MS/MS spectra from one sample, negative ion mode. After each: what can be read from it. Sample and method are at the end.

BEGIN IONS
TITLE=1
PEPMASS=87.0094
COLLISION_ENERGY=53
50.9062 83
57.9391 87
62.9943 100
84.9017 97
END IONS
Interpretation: Reads as inorganic or metal-containing ion. Confidence 0.65. Eluted at 1343 s.

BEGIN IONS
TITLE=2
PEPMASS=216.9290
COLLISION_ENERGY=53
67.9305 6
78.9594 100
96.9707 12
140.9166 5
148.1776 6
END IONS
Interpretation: Reads as inorganic or metal-containing ion. Confidence 0.65. Eluted at 775 s.

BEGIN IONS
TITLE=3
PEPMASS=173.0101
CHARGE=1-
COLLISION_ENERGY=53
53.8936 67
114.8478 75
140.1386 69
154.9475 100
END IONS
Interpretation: Reads as inorganic or metal-containing ion. Confidence 0.65. Eluted at 1754 s.

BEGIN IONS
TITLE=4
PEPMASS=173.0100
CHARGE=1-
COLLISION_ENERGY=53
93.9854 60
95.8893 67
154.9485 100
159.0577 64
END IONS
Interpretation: Reads as inorganic or metal-containing ion. Confidence 0.65. Eluted at 692 s.

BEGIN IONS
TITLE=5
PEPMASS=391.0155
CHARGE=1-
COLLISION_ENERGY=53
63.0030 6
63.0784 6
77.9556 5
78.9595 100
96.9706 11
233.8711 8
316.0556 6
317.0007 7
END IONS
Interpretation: Reads as inorganic or metal-containing ion. Confidence 0.65. Eluted at 711 s.

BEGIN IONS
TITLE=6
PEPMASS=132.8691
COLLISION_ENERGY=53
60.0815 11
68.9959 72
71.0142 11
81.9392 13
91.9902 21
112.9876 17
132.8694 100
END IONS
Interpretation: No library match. No formula scored well. The spectrum may be mixed. Eluted at 1533 s.

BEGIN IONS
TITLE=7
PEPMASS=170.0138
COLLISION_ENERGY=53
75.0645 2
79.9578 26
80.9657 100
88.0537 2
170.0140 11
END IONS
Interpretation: Reads as inorganic or metal-containing ion. Confidence 0.65. Eluted at 670 s.

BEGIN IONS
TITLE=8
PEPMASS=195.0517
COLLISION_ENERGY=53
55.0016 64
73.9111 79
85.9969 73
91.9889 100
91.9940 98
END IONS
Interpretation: Tentative composition C6H11O7-. A better scan would help confirm this. Some main peaks are unassigned, so the spectrum may be mixed. Eluted at 1110 s.

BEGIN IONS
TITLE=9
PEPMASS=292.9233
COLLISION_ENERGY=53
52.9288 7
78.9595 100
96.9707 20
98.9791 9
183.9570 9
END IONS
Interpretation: Reads as inorganic or metal-containing ion. Confidence 0.65. Eluted at 775 s.

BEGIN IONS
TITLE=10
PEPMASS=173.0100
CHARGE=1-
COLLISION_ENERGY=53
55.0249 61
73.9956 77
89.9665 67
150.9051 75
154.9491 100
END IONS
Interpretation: Reads as inorganic or metal-containing ion. Confidence 0.65. Eluted at 926 s.

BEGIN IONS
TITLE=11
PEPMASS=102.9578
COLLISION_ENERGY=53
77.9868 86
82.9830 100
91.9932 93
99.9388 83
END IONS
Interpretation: Reads as inorganic or metal-containing ion. Confidence 0.65. Eluted at 1520 s.

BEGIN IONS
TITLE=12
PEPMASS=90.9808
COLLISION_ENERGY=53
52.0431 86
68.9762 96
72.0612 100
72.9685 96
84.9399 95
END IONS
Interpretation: Reads as inorganic or metal-containing ion. Confidence 0.65. The spectrum may be mixed. Eluted at 650 s.

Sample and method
Organism or sample type: Mus musculus
Acquired on: Thermo Q Exactive Orbitrap
Study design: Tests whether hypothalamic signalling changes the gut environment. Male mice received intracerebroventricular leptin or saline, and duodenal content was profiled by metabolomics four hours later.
Material: duodenum intestinal content
Time: 4 h after injection
Treatment: vehicle (saline)
Sample metadata: chromatography: HILIC; Merck SeQuant ZIC-HILIC (150 x 2.1 mm, 5 µm); treatment group: Vehicle
Study: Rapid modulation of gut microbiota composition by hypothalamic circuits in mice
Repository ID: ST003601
